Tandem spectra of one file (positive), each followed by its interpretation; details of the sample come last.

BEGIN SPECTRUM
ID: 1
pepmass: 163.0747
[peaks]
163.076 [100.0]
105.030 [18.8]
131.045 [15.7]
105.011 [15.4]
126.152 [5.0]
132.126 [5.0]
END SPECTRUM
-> Ion formula probably C10H11O2+. tR 3.2 min.

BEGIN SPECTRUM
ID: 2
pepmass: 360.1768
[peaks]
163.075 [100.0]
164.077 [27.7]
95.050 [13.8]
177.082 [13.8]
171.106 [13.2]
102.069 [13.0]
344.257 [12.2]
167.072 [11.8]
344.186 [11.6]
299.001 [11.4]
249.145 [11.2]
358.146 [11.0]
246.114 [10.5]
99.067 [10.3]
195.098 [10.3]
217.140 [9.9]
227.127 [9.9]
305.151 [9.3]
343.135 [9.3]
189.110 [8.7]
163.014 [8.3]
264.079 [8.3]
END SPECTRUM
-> Likely formula C20H25NO5 ([M+H]+, ion C20H26NO5+). This scan alone may not settle the call. tR 3.2 min.
Peak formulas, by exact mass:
95.050 = C6H7O+
163.075 = C10H11O2+
167.072 = C9H11O3+
227.127 = C12H19O4+
246.114 = C14H16NO3+

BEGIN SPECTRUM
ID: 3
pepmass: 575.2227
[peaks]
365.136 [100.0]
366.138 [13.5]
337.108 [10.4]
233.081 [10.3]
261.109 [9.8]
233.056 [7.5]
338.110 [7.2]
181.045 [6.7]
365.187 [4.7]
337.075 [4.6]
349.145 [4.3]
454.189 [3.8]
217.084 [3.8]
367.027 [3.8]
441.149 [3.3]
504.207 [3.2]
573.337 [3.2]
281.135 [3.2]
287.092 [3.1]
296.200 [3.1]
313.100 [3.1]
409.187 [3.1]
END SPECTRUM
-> Likely formula C31H36O9 ([M+Na]+, ion C31H36NaO9+). This scan alone may not settle the call. tR 3.4 min.
Peak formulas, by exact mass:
233.056 = C14H10NaO2+
261.109 = C13H18NaO4+

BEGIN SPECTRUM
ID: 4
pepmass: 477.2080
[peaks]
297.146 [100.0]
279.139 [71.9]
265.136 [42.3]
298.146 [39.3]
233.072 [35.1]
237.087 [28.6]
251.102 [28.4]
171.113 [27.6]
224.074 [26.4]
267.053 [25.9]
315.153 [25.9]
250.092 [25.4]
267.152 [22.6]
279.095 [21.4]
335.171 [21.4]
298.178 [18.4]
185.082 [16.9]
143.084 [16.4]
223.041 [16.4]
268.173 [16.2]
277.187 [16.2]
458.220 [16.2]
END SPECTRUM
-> Ion formula C25H33O9+; adduct and structure open. This scan alone may not settle the call. Some main peaks are unassigned, so the spectrum may be mixed. tR 3.3 min.

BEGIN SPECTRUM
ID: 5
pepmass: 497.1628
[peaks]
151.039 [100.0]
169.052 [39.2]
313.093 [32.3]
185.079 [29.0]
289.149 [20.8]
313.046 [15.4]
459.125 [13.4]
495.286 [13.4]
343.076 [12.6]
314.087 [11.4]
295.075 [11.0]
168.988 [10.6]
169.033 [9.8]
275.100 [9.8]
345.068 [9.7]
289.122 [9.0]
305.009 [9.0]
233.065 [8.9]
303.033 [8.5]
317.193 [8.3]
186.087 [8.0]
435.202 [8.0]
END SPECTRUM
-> Ion formula probably C23H29O12+. This scan alone may not settle the call. tR 3.3 min.

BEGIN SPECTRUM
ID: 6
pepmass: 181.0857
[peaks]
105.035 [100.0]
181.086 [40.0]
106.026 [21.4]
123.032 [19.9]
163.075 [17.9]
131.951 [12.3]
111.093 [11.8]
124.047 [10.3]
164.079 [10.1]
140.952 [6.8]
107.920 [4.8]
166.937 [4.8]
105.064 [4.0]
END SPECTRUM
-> Ion formula C10H13O3+; adduct and structure open. This scan alone may not settle the call. Some main peaks are unassigned, so the spectrum may be mixed. tR 3.4 min.

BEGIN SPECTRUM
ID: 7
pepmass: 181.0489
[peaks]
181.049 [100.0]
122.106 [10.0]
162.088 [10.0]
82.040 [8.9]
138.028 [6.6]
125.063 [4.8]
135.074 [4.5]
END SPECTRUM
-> Ion formula probably C9H9O4+. May be an in-source fragment. tR 3.3 min.

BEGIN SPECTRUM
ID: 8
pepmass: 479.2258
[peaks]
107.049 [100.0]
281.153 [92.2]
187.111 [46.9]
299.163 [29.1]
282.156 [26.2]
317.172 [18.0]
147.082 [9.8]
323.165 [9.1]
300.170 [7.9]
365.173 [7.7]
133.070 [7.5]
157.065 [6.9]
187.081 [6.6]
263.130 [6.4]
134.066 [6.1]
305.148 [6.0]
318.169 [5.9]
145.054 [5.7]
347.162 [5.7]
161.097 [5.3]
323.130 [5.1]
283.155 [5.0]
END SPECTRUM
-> Tentatively OCC1OC(OC(CCc2ccc(O)cc2)CC(O)CCc2ccc(O)cc2)C(O)C(O)C1O or a related isomer (C25H34O9, [M+H]+). tR 3.2 min.
Ranked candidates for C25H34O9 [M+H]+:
OCC1OC(OC(CCc2ccc(O)cc2)CC(O)CCc2ccc(O)cc2)C(O)C(O)C1O, p=0.32
OCC1OC(OC(CCc2ccc(O)cc2)C(O)CCCc2ccc(O)cc2)C(O)C(O)C1O, p=0.04
other, p=0.64
Peak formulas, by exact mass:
107.049 = C7H7O+
147.082 = C10H11O+
157.065 = C11H9O+
161.097 = C11H13O+
187.111 = C13H15O+
263.130 = C15H19O4+
281.153 = C19H21O2+
299.163 = C19H23O3+
317.172 = C19H25O4+
347.162 = C23H23O3+
365.173 = C23H25O4+

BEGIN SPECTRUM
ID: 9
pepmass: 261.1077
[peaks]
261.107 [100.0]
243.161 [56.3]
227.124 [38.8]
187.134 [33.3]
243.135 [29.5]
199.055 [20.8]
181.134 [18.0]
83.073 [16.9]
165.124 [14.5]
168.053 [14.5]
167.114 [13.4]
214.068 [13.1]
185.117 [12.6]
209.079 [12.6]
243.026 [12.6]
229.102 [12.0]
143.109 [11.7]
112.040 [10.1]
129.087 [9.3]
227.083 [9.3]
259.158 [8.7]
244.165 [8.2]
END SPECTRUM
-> Ion formula probably C13H18NaO4+. Another ion of the same compound would help confirm this. Some main peaks are unassigned, so the spectrum may be mixed. tR 3.4 min.

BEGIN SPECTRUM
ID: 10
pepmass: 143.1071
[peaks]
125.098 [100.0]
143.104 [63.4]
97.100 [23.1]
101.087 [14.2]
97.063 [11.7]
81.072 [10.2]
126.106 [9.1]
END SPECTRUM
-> Formula candidates: C8H15O2+ (score 0.87, explains 63%). Top candidate: [M+H]+ of C8H14O2. If C8H15O2+: peaks explained: 125.098 C8H13O+, 97.100 C7H13+. Losses from the precursor: H2O to 125.098. tR 3.4 min.

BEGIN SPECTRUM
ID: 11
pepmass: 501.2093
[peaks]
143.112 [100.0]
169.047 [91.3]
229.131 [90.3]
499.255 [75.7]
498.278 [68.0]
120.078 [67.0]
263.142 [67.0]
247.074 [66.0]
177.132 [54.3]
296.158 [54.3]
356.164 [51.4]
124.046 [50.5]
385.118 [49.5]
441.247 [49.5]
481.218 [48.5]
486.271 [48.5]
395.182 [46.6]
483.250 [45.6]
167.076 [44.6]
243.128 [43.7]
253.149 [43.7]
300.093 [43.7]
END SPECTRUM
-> Ion formula probably C25H34NaO9+. Another ion of the same compound would help confirm this. tR 3.2 min.

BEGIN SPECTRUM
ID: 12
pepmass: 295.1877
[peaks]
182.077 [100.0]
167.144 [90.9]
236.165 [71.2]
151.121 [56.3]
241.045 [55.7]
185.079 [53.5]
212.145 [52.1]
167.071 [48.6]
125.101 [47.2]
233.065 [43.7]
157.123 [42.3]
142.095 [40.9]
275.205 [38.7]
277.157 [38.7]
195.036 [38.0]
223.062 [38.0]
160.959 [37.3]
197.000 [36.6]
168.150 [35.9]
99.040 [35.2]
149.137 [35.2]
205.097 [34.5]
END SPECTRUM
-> Ion formula probably C17H27O4+. This scan alone may not settle the call. Some main peaks are unassigned, so the spectrum may be mixed. tR 3.4 min.

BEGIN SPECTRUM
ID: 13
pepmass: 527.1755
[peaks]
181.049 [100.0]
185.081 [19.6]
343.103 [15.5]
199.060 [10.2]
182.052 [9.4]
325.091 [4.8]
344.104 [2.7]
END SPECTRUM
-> Tentatively COc1cc(C(=O)OCC2OC(Oc3cc(OC)c(OC)c(OC)c3)C(O)C(O)C2O)cc(OC)c1O or a related isomer (C24H30O13, [M+H]+). tR 3.3 min.
Ranked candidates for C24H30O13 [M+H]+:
COc1cc(C(=O)OCC2OC(Oc3cc(OC)c(OC)c(OC)c3)C(O)C(O)C2O)cc(OC)c1O, p=0.12
COc1cc(OC)c(OC2OC(COC(=O)c3cc(OC)c(O)c(OC)c3)C(O)C(O)C2O)c(OC)c1 (in silico), p=0.04
other, p=0.84
Peak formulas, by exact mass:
181.049 = C9H9O4+
185.081 = C9H13O4+
199.060 = C9H11O5+
325.091 = C15H17O8+
343.103 = C15H19O9+

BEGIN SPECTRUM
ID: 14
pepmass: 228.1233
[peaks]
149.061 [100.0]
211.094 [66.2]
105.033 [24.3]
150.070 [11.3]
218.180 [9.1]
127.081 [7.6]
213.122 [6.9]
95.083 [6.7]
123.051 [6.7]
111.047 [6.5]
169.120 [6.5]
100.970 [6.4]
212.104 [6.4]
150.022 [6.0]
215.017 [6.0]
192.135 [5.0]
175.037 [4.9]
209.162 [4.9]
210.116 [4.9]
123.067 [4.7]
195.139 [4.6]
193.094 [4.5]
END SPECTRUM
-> Likely 2-(2-Hydroxyethoxy)ethyl benzoate, O=C(OCCOCCO)c1ccccc1 (C11H14O4, [M+NH4]+). This scan alone may not settle the call. tR 3.3 min.
Ranked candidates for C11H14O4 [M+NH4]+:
2-(2-Hydroxyethoxy)ethyl benzoate, O=C(OCCOCCO)c1ccccc1, p=0.70
other, p=0.30
Peak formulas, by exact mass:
105.033 = C7H5O+ benzoyl
123.067 = C4H11O4+
149.061 = C9H9O2+ (*CCOC(=O)c1ccccc1)

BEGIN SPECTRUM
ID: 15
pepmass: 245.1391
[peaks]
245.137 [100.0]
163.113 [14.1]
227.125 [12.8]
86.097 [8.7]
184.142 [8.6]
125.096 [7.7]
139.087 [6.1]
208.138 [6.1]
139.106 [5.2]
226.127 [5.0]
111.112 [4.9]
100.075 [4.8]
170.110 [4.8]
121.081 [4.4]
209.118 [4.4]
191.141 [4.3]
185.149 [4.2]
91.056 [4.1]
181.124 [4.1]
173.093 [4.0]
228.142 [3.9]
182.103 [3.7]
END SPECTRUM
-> Losses from the precursor: 2 H2O to 209.118, CH2O2 + H2O to 181.124. Fragments with one fitting formula: 86.097 C5H12N+. tR 3.2 min.

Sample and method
Species: Homo sapiens
MS platform: maXis
Clinical group: deceased
Method: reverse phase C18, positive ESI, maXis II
Extract: 80% methanol
Treatment: decomposition of donor body outdoors
Material: skin swab
Title: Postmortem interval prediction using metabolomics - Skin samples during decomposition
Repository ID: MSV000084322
